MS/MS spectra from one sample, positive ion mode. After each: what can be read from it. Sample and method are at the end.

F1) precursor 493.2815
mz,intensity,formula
72.0813,7,C4H10N+
86.0966,18,C5H12N+
98.0967,28,C6H12N+
100.0756,8,C5H10NO+
112.1121,17,C7H14N+
119.0493,19,C8H7O+
120.0574,18,C8H8O+•
129.1392,7,C7H17N2+
155.1177,44,C8H15N2O+
229.2027,19,C11H25N4O+
251.0719,28,
265.0854,58,C17H13O3+
464.2556,20,C27H34N3O4+ (loss of CH3N)
493.2818,100,C28H37N4O4+ (precursor)
-> [M+H]+ of C28H36N4O4; a weak lead is O=C1C2c3cc(ccc3OC2c2ccc(O)cc2)C2CC(O)=NCCCN1CCCCNCCCN2 or something close to it. (p = 0.52). tR 2.6 min.
Structure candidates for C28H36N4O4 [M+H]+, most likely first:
  O=C1C2c3cc(ccc3OC2c2ccc(O)cc2)C2CC(O)=NCCCN1CCCCNCCCN2 0.35
  O=C1CC2NCCCNCCCCN(CCCN1)C(=O)C=Cc1ccc(O)c(c1)Oc1ccc2cc1 0.12
  O=C1CC2NCCCNCCCCN(CCCN1)C(=O)C1c3c(cccc32)OC1c1ccc(O)cc1 0.11
  O=C1CC2NCCCCNCCCN(CCCN1)C(=O)C1c3cc2ccc3OC1c1ccc(O)cc1 0.06
  something else 0.36

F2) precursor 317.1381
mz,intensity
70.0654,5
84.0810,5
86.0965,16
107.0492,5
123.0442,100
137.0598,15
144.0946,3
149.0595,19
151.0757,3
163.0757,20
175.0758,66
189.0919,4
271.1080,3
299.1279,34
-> Precursor loses H2O to 299.1279. Fragments with one fitting formula: 123.0442 C7H7O2+, 86.0965 C5H12N+, 84.0810 C5H10N+, 70.0654 C4H8N+. Often a marker: 86.0965 (leucine or isoleucine immonium); isomers are possible. Formula candidates: C12H22N4O4P+ (95% of fragment height). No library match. tR 2.3 min.

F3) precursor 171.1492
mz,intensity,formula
55.0547,7,C4H7+ (loss of C5H12N2O)
72.0448,68,C3H6NO+ (loss of C6H13N)
72.0810,5,C4H10N+ (loss of C5H9NO)
75.0558,3,
83.0858,16,C6H11+ (loss of C3H8N2O)
86.0967,31,C5H12N+ (loss of C4H7NO)
89.0711,91,C3H9N2O+ (loss of C6H10)
89.9400,9,
92.0497,3,
125.9614,6,
130.9663,12,
143.1179,8,C7H15N2O+ (loss of C2H4)
148.9773,25,
171.1496,100,C9H19N2O+ (precursor)
-> [M+H]+ of C9H18N2O; a weak lead is 3-Cyclohexyl-1,1-dimethylurea, CN(C)C(=O)NC1CCCCC1 or something close to it. (p = 0.62). tR 2.6 min.
Structure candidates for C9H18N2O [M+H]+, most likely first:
  3-Cyclohexyl-1,1-dimethylurea, CN(C)C(=O)NC1CCCCC1 0.34
  something else 0.66

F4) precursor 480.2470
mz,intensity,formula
54.0222,2,
63.9342,3,
70.0655,6,C4H8N+
72.0810,6,C4H10N+
83.8938,2,
86.0966,11,C5H12N+
132.9713,3,
244.0627,3,
353.2020,3,
450.1350,3,
464.3416,3,
480.2471,100,C25H35N3NaO5+ (precursor)
-> Ion formula probably C25H35N3NaO5+. (p = 0.59). tR 2.5 min.
Structure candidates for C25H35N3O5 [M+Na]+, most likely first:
  CCCN(C)CC1Oc2ncc(-c3ccccc3OC)cc2C(=O)N(C(C)CO)CC1(C)O (in silico) 0.12
  something else 0.88

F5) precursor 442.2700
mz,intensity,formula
70.0654,15,C4H8N+
72.0811,100,C4H10N+
82.0000,7,
86.0966,45,C5H12N+
116.0707,11,C5H10NO2+
136.0766,13,C8H10NO+
188.9339,7,
206.1174,60,C12H16NO2+
214.1185,16,C9H16N3O3+
311.0630,8,
442.2677,31,C25H36N3O4+ (precursor)
-> C25H36N3O4+; most likely C25H35N3O4 as [M+H]+. No structure assigned. Likely class: Phenols. This scan alone may not settle the call. (p = 0.91). tR 2.7 min.
Structure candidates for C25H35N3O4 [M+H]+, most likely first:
  NCCCCN(CCCNC(=O)CCc1ccc(O)cc1)C(=O)CCc1ccc(O)cc1 (in silico) 0.15
  O=C(CCc1ccc(O)cc1)NCCCCNCCCNC(=O)CCc1ccc(O)cc1 (in silico) 0.03
  something else 0.82

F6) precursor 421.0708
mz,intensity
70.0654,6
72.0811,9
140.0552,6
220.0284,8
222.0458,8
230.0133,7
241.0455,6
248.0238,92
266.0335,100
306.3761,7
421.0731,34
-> Fragments with one fitting formula: 72.0811 C4H10N+, 70.0654 C4H8N+. No confident formula. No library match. tR 2.1 min.

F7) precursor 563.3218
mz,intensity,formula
70.0654,12,C4H8N+
72.0810,8,C4H10N+
86.0966,11,C5H12N+
284.0707,7,C19H10NO2+
415.2687,11,C21H36N4NaO3+ (loss of C9H8O2)
419.8594,6,
498.4507,8,
563.3221,100,C30H44N4NaO5+ (precursor)
-> C30H44N4NaO5+; most likely C30H44N4O5 as [M+Na]+. No structure assigned. Another ion of the same compound would help confirm this. (p = 0.77). tR 2.6 min.

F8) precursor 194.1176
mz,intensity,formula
58.0656,19,C3H8N+ (loss of C8H8O2)
107.0493,3,C7H7O+ (loss of C4H9NO)
135.0442,68,C8H7O2+ (loss of C3H9N)
147.0638,6,
194.1178,100,C11H16NO2+ (precursor)
-> Tentatively (4-carboxyphenyl)methyl-trimethylazanium, C[N+](C)(C)Cc1ccc(C(=O)O)cc1 (C11H16NO2, [M]+). (p = 0.58). tR 2.1 min.
Structure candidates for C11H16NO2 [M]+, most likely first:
  (4-carboxyphenyl)methyl-trimethylazanium, C[N+](C)(C)Cc1ccc(C(=O)O)cc1 0.58
  (3-carboxyphenyl)methyl-trimethylazanium, C[N+](C)(C)Cc1cccc(C(=O)O)c1 0.06
  something else 0.36

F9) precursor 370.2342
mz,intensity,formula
70.0656,7,C4H8N+
79.9016,3,
86.0963,15,C5H12N+
86.8719,4,
95.0605,6,C5H7N2+
110.0715,60,C5H8N3+
156.0773,22,C6H10N3O2+
248.1272,4,
299.0408,4,
324.2277,21,C17H30N3O3+ (loss of CH2O2)
370.2342,100,C18H32N3O5+ (precursor)
-> Ion formula probably C18H32N3O5+. Likely class: Carboxylic acids and derivatives. (p = 0.84). tR 2.5 min.

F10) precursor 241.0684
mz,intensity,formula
57.0339,3,
159.0652,36,C7H11O4+ (loss of C2H3NaO2)
181.0473,100,C7H10NaO4+ (loss of C2H4O2)
241.0684,66,C9H14NaO6+ (precursor)
-> [M+Na]+ of C9H14O6, probably triacetin, CC(=O)OCC(COC(C)=O)OC(C)=O. (p = 0.78). tR 2.3 min.
Structure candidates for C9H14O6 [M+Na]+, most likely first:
  triacetin, CC(=O)OCC(COC(C)=O)OC(C)=O 0.78
  something else 0.22

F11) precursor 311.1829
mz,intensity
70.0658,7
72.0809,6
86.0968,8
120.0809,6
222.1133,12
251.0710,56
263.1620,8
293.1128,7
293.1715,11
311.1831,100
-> Fragments with one fitting formula: 120.0809 C8H10N+, 86.0968 C5H12N+, 72.0809 C4H10N+, 70.0658 C4H8N+. No confident formula. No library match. tR 2.5 min.

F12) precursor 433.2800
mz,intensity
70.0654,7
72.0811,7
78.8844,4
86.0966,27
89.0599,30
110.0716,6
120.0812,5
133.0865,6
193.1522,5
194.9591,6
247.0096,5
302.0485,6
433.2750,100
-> Fragments with one fitting formula: 133.0865 C6H13O3+, 120.0812 C8H10N+, 110.0716 C5H8N3+, 89.0599 C4H9O2+, 86.0966 C5H12N+, 72.0811 C4H10N+, 70.0654 C4H8N+. Often a marker: 133.0865 (polyethylene glycol unit), 120.0812 (phenylalanine immonium), 110.0716 (histidine immonium); isomers are possible. No confident formula. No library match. tR 2.6 min.

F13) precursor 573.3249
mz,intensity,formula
70.0655,29,C4H8N+
72.0809,11,C4H10N+
74.0604,14,C3H8NO+
86.0965,31,C5H12N+
127.8907,8,
152.1972,6,
173.0926,72,C7H13N2O3+
187.1443,100,C9H19N2O2+
215.1397,35,C10H19N2O3+
262.8617,8,
284.1614,56,C13H22N3O4+
360.9258,7,
383.2301,11,C18H31N4O5+ (loss of C7H14N2O4)
507.1869,8,
-> C25H45N6O9+; most likely C25H44N6O9 as [M+H]+. No structure assigned. (p = 0.72). tR 2.5 min.

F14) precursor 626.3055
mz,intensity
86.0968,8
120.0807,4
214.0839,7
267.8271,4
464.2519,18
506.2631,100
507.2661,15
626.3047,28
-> Precursor loses C6H10O5 to 464.2519. Fragments with one fitting formula: 86.0968 C5H12N+. No confident formula. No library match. tR 2.7 min.

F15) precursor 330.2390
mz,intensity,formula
52.9655,6,
70.0654,14,C4H8N+
72.0811,100,C4H10N+
84.0811,14,C5H10N+
86.0967,11,C5H12N+
129.0223,7,
132.0443,12,C8H6NO+ (loss of C8H26N2O3)
171.1494,55,C9H19N2O+ (loss of C7H13NO3)
199.1455,9,
235.1209,8,
-> C16H32N3O4+; most likely C16H31N3O4 as [M+H]+. No structure assigned. (p = 0.96). tR 2.5 min.
Structure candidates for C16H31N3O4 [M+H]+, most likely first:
  Val-Val-Leu, CC(C)CC(NC(=O)C(NC(=O)C(N)C(C)C)C(C)C)C(=O)O 0.29
  Val-Val-Ile, CCC(C)C(NC(=O)C(NC(=O)C(N)C(C)C)C(C)C)C(=O)O 0.18
  something else 0.53

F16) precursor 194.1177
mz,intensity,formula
58.0656,18,C3H8N+ (loss of C8H8O2)
107.0491,3,C7H7O+ (loss of C4H9NO)
133.1014,6,C10H13+ (loss of CH3NO2)
135.0442,70,C8H7O2+ (loss of C3H9N)
194.1179,100,C11H16NO2+ (precursor)
-> Tentatively (4-carboxyphenyl)methyl-trimethylazanium, C[N+](C)(C)Cc1ccc(C(=O)O)cc1 (C11H16NO2, [M]+). (p = 0.58). tR 2.6 min.
Structure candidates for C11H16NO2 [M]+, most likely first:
  (4-carboxyphenyl)methyl-trimethylazanium, C[N+](C)(C)Cc1ccc(C(=O)O)cc1 0.58
  (3-carboxyphenyl)methyl-trimethylazanium, C[N+](C)(C)Cc1cccc(C(=O)O)c1 0.06
  something else 0.36

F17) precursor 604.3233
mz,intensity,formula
70.0656,8,C4H8N+
86.0966,15,C5H12N+
107.0494,7,C7H7O+
150.0916,42,C9H12NO+
162.0916,7,C10H12NO+
180.1023,24,C10H14NO2+
198.1124,7,C10H16NO3+
206.1177,100,C12H16NO2+
275.1748,8,C16H23N2O2+
277.1920,4,C16H25N2O2+
366.2187,6,C22H28N3O2+
520.2852,14,
550.2921,7,C31H40N3O6+ (loss of 3 H2O)
604.3202,4,C31H46N3O9+ (precursor)
-> Ion formula probably C31H46N3O9+. (p = 0.59). tR 2.7 min.
Structure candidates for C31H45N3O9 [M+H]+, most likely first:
  O=C(CCc1ccc(O)cc1)NCCCN(CCCCNCC(=O)C(O)C(O)C(O)CO)C(=O)CCc1ccc(O)cc1 (in silico) 0.14
  something else 0.86

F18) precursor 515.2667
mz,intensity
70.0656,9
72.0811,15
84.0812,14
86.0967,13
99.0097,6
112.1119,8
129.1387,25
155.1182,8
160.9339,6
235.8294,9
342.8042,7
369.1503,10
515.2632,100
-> Fragments with one fitting formula: 155.1182 C8H15N2O+, 129.1387 C7H17N2+, 112.1119 C7H14N+, 86.0967 C5H12N+, 84.0812 C5H10N+, 72.0811 C4H10N+, 70.0656 C4H8N+. Often a marker: 86.0967 (leucine or isoleucine immonium), 84.0812 (lysine or pipecolate immonium), 70.0656 (proline immonium); isomers are possible. No confident formula. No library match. tR 2.6 min.

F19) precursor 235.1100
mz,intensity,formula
147.0914,19,C9H11N2+ (loss of C3H4O3)
161.1075,4,
179.1070,3,
189.1026,17,C11H13N2O+ (loss of CH2O2)
191.0816,68,C10H11N2O2+ (loss of C2H4O)
217.0975,100,C12H13N2O2+ (loss of H2O)
218.1016,4,
235.1080,98,C12H15N2O3+ (precursor)
-> C12H15N2O3+; most likely C12H14N2O3 as [M+H]+. No structure assigned. (p = 0.86). tR 2.8 min.

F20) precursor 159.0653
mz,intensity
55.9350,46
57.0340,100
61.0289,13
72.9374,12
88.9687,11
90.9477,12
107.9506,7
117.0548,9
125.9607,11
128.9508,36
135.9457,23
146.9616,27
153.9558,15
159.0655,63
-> Ion formula probably C7H11O4+. tR 2.2 min.

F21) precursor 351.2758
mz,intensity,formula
70.0657,9,C4H8N+
72.0810,7,C4H10N+
84.0811,28,C5H10N+
86.0967,26,C5H12N+
110.0714,9,C5H8N3+
112.1123,100,C7H14N+
123.0904,5,
129.1386,75,C7H17N2+
130.0863,6,C6H12NO2+
162.0547,5,C9H8NO2+ (loss of C10H27N3)
206.1182,39,C12H16NO2+ (loss of C7H19N3)
207.0646,7,
277.1913,23,C16H25N2O2+ (loss of C3H10N2)
351.2763,95,C19H35N4O2+ (precursor)
-> C19H35N4O2+; most likely C19H34N4O2 as [M+H]+. No structure assigned. (p = 0.78). tR 2.6 min.
Structure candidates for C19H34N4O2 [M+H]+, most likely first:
  NCCCNCCCCNCCCNC(=O)CCc1ccc(O)cc1 0.45
  NCCCNCCCCNCCCNC(=O)CCc1ccccc1O 0.06
  NCCCNCCCCNCCCNC(=O)CCc1cccc(O)c1 0.05
  something else 0.44

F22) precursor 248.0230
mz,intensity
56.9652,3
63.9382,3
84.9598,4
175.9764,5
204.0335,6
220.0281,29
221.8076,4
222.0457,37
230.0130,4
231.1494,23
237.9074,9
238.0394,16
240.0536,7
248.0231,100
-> Reads as calcium adduct ion (CaC10H10NO4+). (p = 0.82). tR 2.1 min.

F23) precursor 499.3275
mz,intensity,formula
70.0655,12,C4H8N+
84.0811,12,C5H10N+
86.0968,25,C5H12N+
107.0493,12,C7H7O+
112.1123,96,C7H14N+
129.1386,49,C7H17N2+
137.0499,8,
184.0733,11,C9H12O4+•
205.1342,9,C12H17N2O+
206.1176,71,C12H16NO2+
277.1918,11,C16H25N2O2+
351.2761,8,C19H35N4O2+ (loss of C9H8O2)
421.8484,8,
499.3299,100,C28H43N4O4+ (precursor)
-> [M+H]+ of C28H42N4O4; a weak lead is O=C(CCc1ccccc1O)NCCCNCCCCNCCCNC(=O)CCc1ccccc1O or something close to it. Likely class: Phenols. (p = 0.51). tR 2.4 min.
Structure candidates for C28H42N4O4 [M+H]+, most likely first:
  O=C(CCc1ccccc1O)NCCCNCCCCNCCCNC(=O)CCc1ccccc1O 0.17
  NCCCNCCCCN(CCCNC(=O)CCc1ccc(O)cc1)C(=O)CCc1ccc(O)cc1 (in silico) 0.07
  O=C(CCc1ccc(O)cc1)NCCCNCCCCNCCCNC(=O)CCc1ccc(O)cc1 0.04
  something else 0.72

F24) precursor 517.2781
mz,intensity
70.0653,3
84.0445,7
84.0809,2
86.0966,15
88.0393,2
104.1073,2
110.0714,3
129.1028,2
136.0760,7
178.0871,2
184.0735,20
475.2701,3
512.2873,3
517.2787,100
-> Fragments with one fitting formula: 136.0760 C8H10NO+, 129.1028 C6H13N2O+, 110.0714 C5H8N3+, 104.1073 C5H14NO+, 88.0393 C3H6NO2+, 86.0966 C5H12N+, 84.0809 C5H10N+, 84.0445 C4H6NO+, 70.0653 C4H8N+. Often a marker: 136.0760 (tyrosine immonium), 84.0445 (glutamate or glutamine fragment), 70.0653 (proline immonium); isomers are possible. No confident formula. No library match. tR 2.4 min.

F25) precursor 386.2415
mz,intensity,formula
70.0655,20,C4H8N+
86.0966,30,C5H12N+
237.9379,4,
386.2426,100,C20H33N3NaO3+ (precursor)
-> Ion formula probably C20H33N3NaO3+. Another ion of the same compound would help confirm this. (p = 0.76). tR 2.5 min.

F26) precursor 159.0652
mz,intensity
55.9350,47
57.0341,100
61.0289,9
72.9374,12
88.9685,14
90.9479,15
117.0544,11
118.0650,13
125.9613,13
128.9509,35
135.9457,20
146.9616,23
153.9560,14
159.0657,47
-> Ion formula probably C7H11O4+. tR 2.7 min.

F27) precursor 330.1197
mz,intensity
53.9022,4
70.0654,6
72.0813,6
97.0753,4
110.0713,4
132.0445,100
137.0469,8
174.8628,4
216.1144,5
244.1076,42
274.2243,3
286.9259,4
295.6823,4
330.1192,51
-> Fragments with one fitting formula: 72.0813 C4H10N+, 70.0654 C4H8N+. No confident formula. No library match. tR 2.0 min.

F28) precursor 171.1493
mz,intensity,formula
55.0547,5,C4H7+ (loss of C5H12N2O)
72.0448,73,C3H6NO+ (loss of C6H13N)
72.0811,8,C4H10N+ (loss of C5H9NO)
83.0858,18,C6H11+ (loss of C3H8N2O)
86.0965,6,C5H12N+ (loss of C4H7NO)
89.0711,100,C3H9N2O+ (loss of C6H10)
92.0495,3,
125.9609,3,
130.9664,8,
148.9773,20,
171.1494,95,C9H19N2O+ (precursor)
-> C9H19N2O+; most likely C9H18N2O as [M+H]+. No structure assigned. (p = 0.89). tR 2.1 min.
Structure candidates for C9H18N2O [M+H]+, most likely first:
  3-Cyclohexyl-1,1-dimethylurea, CN(C)C(=O)NC1CCCCC1 0.28
  something else 0.72

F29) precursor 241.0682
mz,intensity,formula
159.0654,41,C7H11O4+ (loss of C2H3NaO2)
164.1403,4,
181.0472,100,C7H10NaO4+ (loss of C2H4O2)
241.0683,66,C9H14NaO6+ (precursor)
-> Likely triacetin, CC(=O)OCC(COC(C)=O)OC(C)=O or a close isomer (C9H14O6, [M+Na]+). (p = 0.81). tR 2.8 min.
Structure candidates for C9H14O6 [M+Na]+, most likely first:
  triacetin, CC(=O)OCC(COC(C)=O)OC(C)=O 0.44
  dimethyl 3-acetyloxypentanedioate, COC(=O)CC(CC(=O)OC)OC(C)=O 0.05
  something else 0.51

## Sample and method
Species: Mus musculus
Acquired on: Q Exactive
Method: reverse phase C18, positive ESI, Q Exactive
Extract: methanol-water (1:1)
Dataset: ABX 3D Mouse Plates 1-16
Keywords: 3DMouse
Repository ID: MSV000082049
